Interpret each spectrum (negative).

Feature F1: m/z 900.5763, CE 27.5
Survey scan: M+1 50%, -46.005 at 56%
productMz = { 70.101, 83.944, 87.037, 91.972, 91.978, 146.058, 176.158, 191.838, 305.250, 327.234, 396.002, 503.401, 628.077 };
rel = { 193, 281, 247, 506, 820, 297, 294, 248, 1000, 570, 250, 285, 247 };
ann = ["", "", "", "", "", "", "", "", "C20H33O2-", "C22H31O2-", "", "", ""]
Ion formula probably C51H83NO10P-. Estimated probability 0.76. Retention time: 469 s.

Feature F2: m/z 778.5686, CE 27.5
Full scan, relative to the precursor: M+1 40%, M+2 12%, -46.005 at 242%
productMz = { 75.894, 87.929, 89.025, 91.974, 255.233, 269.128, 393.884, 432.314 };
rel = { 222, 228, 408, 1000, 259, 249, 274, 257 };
Ion formula probably C41H80NO12-. A better scan would help confirm this. Retention time: 472 s.

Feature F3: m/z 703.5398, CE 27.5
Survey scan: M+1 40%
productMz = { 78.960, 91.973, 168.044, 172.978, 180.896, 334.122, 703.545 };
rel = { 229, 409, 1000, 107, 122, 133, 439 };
ann = ["O3P-", "", "C4H11NO4P-", "", "", "", "C38H76N2O7P- precursor"]
Ion formula probably C38H76N2O7P-. This ion alone may not settle the call. Estimated probability 0.83. Retention time: 475 s.

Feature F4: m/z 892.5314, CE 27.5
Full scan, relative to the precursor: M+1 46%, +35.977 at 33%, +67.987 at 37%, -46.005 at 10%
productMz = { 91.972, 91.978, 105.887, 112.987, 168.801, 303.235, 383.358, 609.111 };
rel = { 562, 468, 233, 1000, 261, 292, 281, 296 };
Ion formula probably C46H80NNaO12P-. This ion alone may not settle the call. Retention time: 476 s.

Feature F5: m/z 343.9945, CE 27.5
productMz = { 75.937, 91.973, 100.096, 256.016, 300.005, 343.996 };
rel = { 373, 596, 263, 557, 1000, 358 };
ann = ["", "", "", "C12H6ClF3N-", "C13H6ClF3NO2-", "C14H6ClF3NO4- precursor"]
Ion formula probably C14H6ClF3NO4-. Estimated probability 0.86. Retention time: 478 s.
Candidates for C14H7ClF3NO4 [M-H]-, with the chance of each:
  C=C(C#CC1(C(F)(F)F)OC(=O)Nc2ccc(Cl)cc21)C(=O)O (in silico) (0.12)
  O=C(O)C=CC#CC1(C(F)(F)F)OC(=O)Nc2ccc(Cl)cc21 (in silico) (0.07)
  something else (0.81)

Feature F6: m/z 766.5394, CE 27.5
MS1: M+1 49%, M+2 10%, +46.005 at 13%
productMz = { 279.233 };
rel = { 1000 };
ann = ["C18H31O2-"]
Ion C43H77NO8P-, likely [M-H]- of C43H78NO8P; structure open. Class: Glycerophospholipids. Estimated probability 0.99. Retention time: 478 s.
Candidates, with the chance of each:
  CCCCCC=CCC=CCCCCCCCC(=O)OCC(COP(=O)(O)OCCN(C)C)OC(=O)CCCCCCCC=CCC=CCCCCC as [M-H]- (0.20)
  CCCCCC=CCC=CCCCCCCCC(=O)OCC(OC(=O)CCCCCCCC=CCC=CCCCCC)OP(=O)(O)OCC[N+](C)(C)C as [M-H]- (0.04)
  something else (0.76)

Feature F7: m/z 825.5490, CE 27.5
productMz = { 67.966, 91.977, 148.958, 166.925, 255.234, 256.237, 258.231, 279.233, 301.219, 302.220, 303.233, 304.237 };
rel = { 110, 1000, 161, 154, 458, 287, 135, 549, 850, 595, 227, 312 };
Ion formula probably C45H79NO10P-. What was isolated is the M+1 isotope of that ion. Retention time: 482 s.

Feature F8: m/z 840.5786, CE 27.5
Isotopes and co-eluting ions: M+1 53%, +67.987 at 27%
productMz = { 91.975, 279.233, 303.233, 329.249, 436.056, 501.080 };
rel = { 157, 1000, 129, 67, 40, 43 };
ann = ["", "C18H31O2-", "C20H31O2-", "C22H33O2-", "", ""]
Ion formula probably C46H83NO10P-. A better scan would help confirm this. Estimated probability 0.73. Retention time: 482 s.

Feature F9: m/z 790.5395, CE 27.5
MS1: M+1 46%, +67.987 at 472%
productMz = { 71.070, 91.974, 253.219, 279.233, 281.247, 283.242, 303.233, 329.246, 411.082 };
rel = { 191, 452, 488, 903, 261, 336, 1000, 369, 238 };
ann = ["", "", "C16H29O2-", "C18H31O2-", "", "C21H31-", "C20H31O2-", "", ""]
Ion C45H77NO8P-, likely [M-H]- of C45H78NO8P; structure open. Class: Glycerophospholipids. Estimated probability 0.93. Retention time: 485 s.
Candidates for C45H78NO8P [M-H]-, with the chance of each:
  PE-NMe2(20:4(8Z,11Z,14Z,17Z)/18:2(9Z,12Z)), CCC=CCC=CCC=CCC=CCCCCCCC(=O)OCC(COP(=O)(O)OCCN(C)C)OC(=O)CCCCCCCC=CCC=CCCCCC (0.16)
  PE-NMe2(18:2(9Z,12Z)/20:4(8Z,11Z,14Z,17Z)), CCC=CCC=CCC=CCC=CCCCCCCC(=O)OC(COC(=O)CCCCCCCC=CCC=CCCCCC)COP(=O)(O)OCCN(C)C (0.16)
  something else (0.68)

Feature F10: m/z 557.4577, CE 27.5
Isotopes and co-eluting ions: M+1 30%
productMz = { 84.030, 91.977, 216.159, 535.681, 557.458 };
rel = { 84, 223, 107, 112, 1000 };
Ion formula C36H61O4-; adduct and structure open. A better scan would help confirm this. Retention time: 485 s.

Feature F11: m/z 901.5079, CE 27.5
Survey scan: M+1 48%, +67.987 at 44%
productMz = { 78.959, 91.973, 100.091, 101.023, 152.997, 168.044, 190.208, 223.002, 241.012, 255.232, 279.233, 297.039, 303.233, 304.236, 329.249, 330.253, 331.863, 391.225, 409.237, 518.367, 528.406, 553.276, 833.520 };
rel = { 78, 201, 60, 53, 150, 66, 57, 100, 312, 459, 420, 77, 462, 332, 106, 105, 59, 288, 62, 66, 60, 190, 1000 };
ann = ["O3P-", "", "", "", "C3H6O5P-", "", "", "C6H8O7P-", "C6H10O8P-", "C16H31O2-", "C18H31O2-", "C9H14O9P-", "C20H31O2-", "", "C22H33O2-", "", "", "C19H36O6P-", "C19H38O7P-", "", "", "C25H46O11P-", ""]
Ion formula probably C46H78O15P-. Estimated probability 0.67. Retention time: 488 s.

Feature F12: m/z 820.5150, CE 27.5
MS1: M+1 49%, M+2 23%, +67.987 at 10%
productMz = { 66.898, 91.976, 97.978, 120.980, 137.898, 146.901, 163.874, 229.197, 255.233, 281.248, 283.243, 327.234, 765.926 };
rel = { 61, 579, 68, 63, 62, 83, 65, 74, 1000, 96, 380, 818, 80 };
ann = ["", "", "", "", "", "", "", "C17H25-", "C16H31O2-", "C18H33O2-", "C21H31-", "", ""]
Ion C45H75NO10P-, likely [M-H]- of C45H76NO10P; structure open. Class: Glycerophospholipids. Estimated probability 0.74. Retention time: 489 s.

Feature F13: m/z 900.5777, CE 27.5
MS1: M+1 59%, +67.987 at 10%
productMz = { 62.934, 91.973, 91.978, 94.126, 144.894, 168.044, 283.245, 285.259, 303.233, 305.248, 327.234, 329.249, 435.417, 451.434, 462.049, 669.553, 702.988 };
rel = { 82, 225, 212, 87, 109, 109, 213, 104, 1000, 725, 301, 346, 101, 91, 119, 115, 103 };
ann = ["", "", "", "", "", "C4H11NO4P-", "C21H31-", "C21H33-", "C20H31O2-", "C20H33O2-", "", "C22H33O2-", "", "C33H55-", "", "", ""]
Ion formula probably C51H83NO10P-. Estimated probability 0.66. Retention time: 492 s.

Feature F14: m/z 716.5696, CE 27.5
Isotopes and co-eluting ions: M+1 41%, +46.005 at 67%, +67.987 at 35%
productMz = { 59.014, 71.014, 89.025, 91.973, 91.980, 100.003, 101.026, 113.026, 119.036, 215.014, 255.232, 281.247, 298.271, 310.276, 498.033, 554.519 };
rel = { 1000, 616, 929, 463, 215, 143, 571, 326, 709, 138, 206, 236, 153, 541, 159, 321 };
ann = ["C2H3O2-", "C3H3O2-", "C3H5O3-", "", "", "", "C4H5O3-", "", "C4H7O4-", "", "C16H31O2-", "", "", "C19H36NO2-", "", "C34H68NO4-"]
Likely the lipid HexCer 34:0;O3 (C40H79NO9, [M-H]-). Estimated probability 0.81. Retention time: 492 s.

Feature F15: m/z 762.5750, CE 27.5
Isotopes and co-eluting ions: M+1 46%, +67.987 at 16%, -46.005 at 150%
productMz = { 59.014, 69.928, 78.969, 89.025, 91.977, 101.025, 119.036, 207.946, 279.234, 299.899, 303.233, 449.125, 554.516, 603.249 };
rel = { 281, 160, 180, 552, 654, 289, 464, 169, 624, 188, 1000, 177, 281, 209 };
ann = ["C2H3O2-", "", "", "C3H5O3-", "", "C4H5O3-", "C4H7O4-", "", "C18H31O2-", "", "C20H31O2-", "", "C34H68NO4-", ""]
Ion formula probably C41H80NO11-. Estimated probability 0.73. Retention time: 492 s.

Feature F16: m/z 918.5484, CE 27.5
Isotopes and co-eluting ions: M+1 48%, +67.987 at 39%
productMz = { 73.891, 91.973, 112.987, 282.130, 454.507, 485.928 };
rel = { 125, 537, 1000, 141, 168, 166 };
ann = ["", "", "C2H2NaO4-", "C21H16N-", "", ""]
Ion formula probably C48H82NNaO12P-. This ion alone may not settle the call. Estimated probability 0.64. Retention time: 492 s.

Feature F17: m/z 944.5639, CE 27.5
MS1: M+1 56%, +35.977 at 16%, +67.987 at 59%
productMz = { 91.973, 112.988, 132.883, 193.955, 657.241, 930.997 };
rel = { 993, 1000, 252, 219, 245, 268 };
Ion formula probably C50H84NNaO12P-. This ion alone may not settle the call. Much of the strong signal is not assigned to this ion. Retention time: 495 s.

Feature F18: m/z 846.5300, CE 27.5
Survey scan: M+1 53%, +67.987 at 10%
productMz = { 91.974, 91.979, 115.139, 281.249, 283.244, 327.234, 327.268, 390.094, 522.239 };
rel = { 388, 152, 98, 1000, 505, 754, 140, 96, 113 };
ann = ["", "", "", "C18H33O2-", "C21H31-", "", "", "", ""]
Likely the lipid PC 38:8 (C46H76NO8P, [M+HCOO]-). Estimated probability 0.78. Retention time: 498 s.

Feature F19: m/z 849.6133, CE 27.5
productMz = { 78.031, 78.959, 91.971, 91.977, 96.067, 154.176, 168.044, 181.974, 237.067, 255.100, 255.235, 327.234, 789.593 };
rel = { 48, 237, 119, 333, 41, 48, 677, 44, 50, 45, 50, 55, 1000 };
ann = ["", "O3P-", "", "", "", "", "C4H11NO4P-", "", "C14H9N2O2-", "", "C16H31O2-", "C22H31O2-", "C46H82N2O6P-"]
A weak lead: SM 42:6;O2, C47H85N2O6P, [M+HCOO]-. Estimated probability 0.70. Retention time: 502 s.

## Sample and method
MS platform: Thermo Q Exactive Orbitrap
Study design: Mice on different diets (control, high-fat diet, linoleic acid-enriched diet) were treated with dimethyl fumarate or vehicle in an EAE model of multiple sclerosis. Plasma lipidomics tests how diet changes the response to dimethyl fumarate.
Sample metadata: run type: pooled QC; material: Blood (plasma); chromatography: Reversed phase; Thermo Acclaim C30 (150 x 2.1mm,3um)
Title: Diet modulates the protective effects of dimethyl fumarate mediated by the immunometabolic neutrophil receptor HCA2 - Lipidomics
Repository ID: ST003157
